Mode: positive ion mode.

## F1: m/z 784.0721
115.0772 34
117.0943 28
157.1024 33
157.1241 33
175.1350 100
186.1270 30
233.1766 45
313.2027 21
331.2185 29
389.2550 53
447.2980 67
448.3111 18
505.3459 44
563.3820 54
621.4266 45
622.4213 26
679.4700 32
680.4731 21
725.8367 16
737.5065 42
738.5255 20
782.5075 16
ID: Small ions: 157.1241 C9H17O2+, 115.0772 C6H11O2+. No confident formula. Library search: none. RT = 9.7 min

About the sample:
Source: Homo sapiens
MS platform: maXis
Study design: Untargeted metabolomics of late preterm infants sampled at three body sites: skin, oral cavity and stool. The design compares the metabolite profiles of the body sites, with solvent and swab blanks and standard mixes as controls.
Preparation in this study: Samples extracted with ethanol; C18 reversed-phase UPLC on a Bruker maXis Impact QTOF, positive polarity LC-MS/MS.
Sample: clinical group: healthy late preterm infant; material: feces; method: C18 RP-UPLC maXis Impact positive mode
